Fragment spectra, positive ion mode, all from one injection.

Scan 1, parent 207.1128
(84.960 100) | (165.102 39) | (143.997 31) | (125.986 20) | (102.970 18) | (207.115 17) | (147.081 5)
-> Likely calcium adduct ion: CaC5H19N4O2+. RT 172 s.

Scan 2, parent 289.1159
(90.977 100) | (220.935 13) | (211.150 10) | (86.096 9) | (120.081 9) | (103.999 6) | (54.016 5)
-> Ion formula C13H18N2NaO4+; adduct and structure open. This ion alone may not settle the call. RT 172 s.

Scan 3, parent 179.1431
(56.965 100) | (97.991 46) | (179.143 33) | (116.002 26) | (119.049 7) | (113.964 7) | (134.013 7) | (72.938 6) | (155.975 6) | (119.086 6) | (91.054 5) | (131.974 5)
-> Best ion formula, uncertain: C12H19O+. May be an in-source fragment. Much of the strong signal is not assigned to this ion. RT 174 s.

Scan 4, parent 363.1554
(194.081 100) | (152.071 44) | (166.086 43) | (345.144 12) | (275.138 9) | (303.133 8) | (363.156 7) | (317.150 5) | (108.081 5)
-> Best ion formula, uncertain: C18H23N2O6+. RT 174 s.
Fragment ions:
  m/z 363.156 precursor
  m/z 345.144 C18H21N2O5+ loss of H2O
  m/z 317.150 C17H21N2O4+ loss of CH2O2
  m/z 303.133 C16H19N2O4+ loss of C2H4O2
  m/z 194.081 C10H12NO3+
  m/z 166.086 C9H12NO2+
  m/z 152.071 C8H10NO2+
  m/z 108.081 C7H10N+

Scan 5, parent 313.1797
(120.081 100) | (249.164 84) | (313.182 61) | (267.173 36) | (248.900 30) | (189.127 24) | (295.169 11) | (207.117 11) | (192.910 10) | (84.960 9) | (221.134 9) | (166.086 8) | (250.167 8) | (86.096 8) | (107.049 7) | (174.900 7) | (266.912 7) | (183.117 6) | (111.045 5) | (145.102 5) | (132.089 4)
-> Mass differences fit H2O to 295.169, CH2O2 + H2O to 249.164. Low-mass fragments fit 120.081 C8H10N+, 111.045 C6H7O2+, 107.049 C7H7O+, 86.096 C5H12N+. No formula scored well. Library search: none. RT 175 s.

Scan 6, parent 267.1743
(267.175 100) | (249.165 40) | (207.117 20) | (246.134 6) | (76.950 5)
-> Ion C19H23O+, likely [M+H]+ of C19H22O; structure open. RT 176 s.
Fragment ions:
  m/z 267.175 precursor
  m/z 249.165 C19H21+ loss of H2O
  m/z 207.117 C16H15+ loss of C3H8O
Chance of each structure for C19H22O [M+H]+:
  2,2,3,3-tetramethyl-4,4-diphenyloxetane, CC1(C)OC(c2ccccc2)(c2ccccc2)C1(C)C: 7%
  Cc1cccc(CC(O)c2ccc3c(c2)CCCC3)c1: 6%
  other: 87%

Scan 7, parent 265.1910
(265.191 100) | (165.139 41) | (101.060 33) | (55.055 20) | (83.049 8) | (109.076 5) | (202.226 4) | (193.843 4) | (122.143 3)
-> Best ion formula, uncertain: C15H25N2O2+. RT 179 s.
Fragment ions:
  m/z 265.191 precursor
  m/z 165.139 C10H17N2+
  m/z 109.076 C6H9N2+
  m/z 101.060 C5H9O2+
  m/z 83.049 C5H7O+
  m/z 55.055 C4H7+

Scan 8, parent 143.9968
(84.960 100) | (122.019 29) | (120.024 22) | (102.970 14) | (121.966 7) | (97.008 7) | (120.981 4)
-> Likely inorganic or metal-containing ion. This scan alone may not settle the call. RT 180 s.

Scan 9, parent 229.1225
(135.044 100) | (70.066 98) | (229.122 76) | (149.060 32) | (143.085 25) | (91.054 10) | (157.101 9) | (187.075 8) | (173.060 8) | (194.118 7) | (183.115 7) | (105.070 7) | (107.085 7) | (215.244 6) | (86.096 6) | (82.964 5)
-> Low-mass fragments fit 157.101 C12H13+, 143.085 C11H11+, 107.085 C8H11+, 105.070 C8H9+, 91.054 C7H7+, 86.096 C5H12N+, 70.066 C4H8N+. No formula scored well. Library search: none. RT 181 s.

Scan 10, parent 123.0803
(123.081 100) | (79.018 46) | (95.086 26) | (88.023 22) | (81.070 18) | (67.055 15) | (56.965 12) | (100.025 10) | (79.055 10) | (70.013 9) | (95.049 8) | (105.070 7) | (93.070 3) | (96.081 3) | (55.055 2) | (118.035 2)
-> Ion C8H11O+, likely [M+H]+ of C8H10O; structure open. RT 181 s.
Fragment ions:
  m/z 123.081 precursor
  m/z 105.070 C8H9+ loss of H2O
  m/z 95.086 C7H11+ loss of CO
  m/z 95.049 C6H7O+ loss of C2H4
  m/z 93.070 C7H9+ loss of CH2O
  m/z 81.070 C6H9+ loss of C2H2O
  m/z 79.055 C6H7+ loss of C2H4O
  m/z 79.018 C5H3O+ loss of C3H8
  m/z 67.055 C5H7+ loss of C3H4O
  m/z 55.055 C4H7+ loss of C4H4O

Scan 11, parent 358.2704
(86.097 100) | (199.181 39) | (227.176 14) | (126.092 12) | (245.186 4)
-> Ion C18H36N3O4+, likely [M+H]+ of C18H35N3O4; structure open. RT 183 s.
Fragment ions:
  m/z 245.186 C12H25N2O3+
  m/z 227.176 C12H23N2O2+
  m/z 199.181 C11H23N2O+
  m/z 126.092 C7H12NO+
  m/z 86.097 C5H12N+
Chance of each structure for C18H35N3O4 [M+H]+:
  Leu-leu-leu, CC(C)CC(N)C(=O)NC(CC(C)C)C(=O)NC(CC(C)C)C(=O)O: 15%
  Ile-Ile-Ile, CCC(C)C(N)C(=O)NC(C(=O)NC(C(=O)O)C(C)CC)C(C)CC: 4%
  other: 81%

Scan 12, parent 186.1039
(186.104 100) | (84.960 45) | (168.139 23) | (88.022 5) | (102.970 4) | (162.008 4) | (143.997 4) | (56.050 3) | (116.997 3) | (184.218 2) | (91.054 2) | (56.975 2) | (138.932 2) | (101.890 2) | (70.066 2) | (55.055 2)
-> Low-mass fragments fit 56.050 C3H6N+. No formula scored well. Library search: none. RT 185 s.

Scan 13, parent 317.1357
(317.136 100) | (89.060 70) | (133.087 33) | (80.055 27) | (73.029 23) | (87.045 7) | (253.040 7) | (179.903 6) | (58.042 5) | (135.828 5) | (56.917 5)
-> Best ion formula, uncertain: C16H22NaO5+. This scan alone may not settle the call. RT 185 s.
Fragment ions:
  m/z 317.136 precursor
  m/z 133.087 C6H13O3+
  m/z 89.060 C4H9O2+
  m/z 87.045 C4H7O2+
  m/z 73.029 C3H5O2+

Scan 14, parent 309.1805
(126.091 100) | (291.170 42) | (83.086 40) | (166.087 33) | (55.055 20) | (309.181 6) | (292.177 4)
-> Best ion formula, uncertain: C16H25N2O4+. This ion alone may not settle the call. RT 185 s.
Fragment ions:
  m/z 309.181 precursor
  m/z 166.087 C9H12NO2+
  m/z 126.091 C7H12NO+
  m/z 83.086 C6H11+
  m/z 55.055 C4H7+

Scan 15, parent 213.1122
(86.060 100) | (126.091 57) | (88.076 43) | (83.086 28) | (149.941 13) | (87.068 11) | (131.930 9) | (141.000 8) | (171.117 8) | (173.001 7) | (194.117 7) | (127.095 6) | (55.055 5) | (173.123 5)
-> Best ion formula, uncertain: C11H17O4+. This ion alone may not settle the call. Much of the strong signal is not assigned to this ion. RT 185 s.

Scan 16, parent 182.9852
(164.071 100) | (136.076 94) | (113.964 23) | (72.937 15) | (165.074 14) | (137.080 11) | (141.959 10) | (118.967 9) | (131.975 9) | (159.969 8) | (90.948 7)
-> Likely iron adduct ion: FeC5H7N2O2+. This scan alone may not settle the call. RT 186 s.

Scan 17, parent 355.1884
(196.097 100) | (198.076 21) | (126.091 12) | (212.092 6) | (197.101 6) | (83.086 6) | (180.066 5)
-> Low-mass fragments fit 126.091 C7H12NO+, 83.086 C6H11+. No formula scored well. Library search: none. RT 186 s.

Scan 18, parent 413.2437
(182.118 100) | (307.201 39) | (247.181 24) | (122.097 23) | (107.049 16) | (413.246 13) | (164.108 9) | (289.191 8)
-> Best ion formula, uncertain: C24H33N2O4+. RT 188 s.
Fragment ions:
  m/z 413.246 precursor
  m/z 307.201 C17H27N2O3+
  m/z 289.191 C17H25N2O2+
  m/z 247.181 C15H23N2O+
  m/z 182.118 C10H16NO2+
  m/z 164.108 C10H14NO+
  m/z 122.097 C8H12N+
  m/z 107.049 C7H7O+

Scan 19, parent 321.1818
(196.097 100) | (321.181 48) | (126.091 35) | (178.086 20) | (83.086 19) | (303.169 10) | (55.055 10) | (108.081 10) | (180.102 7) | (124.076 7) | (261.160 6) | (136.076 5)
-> Best ion formula, uncertain: C17H25N2O4+. RT 188 s.
Fragment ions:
  m/z 321.181 precursor
  m/z 261.160 C15H21N2O2+ loss of C2H4O2
  m/z 196.097 C10H14NO3+
  m/z 180.102 C10H14NO2+
  m/z 178.086 C10H12NO2+
  m/z 136.076 C8H10NO+
  m/z 126.091 C7H12NO+
  m/z 124.076 C7H10NO+
  m/z 108.081 C7H10N+
  m/z 83.086 C6H11+
  m/z 55.055 C4H7+

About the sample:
Species: Rattus norvegicus
Instrument: Q Exactive
Preparation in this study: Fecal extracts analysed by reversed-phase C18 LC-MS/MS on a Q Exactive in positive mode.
Treatment: control diet
Material: feces
Setting: normal light-dark cycle
Data set: ONR Primary - Rat - fecal
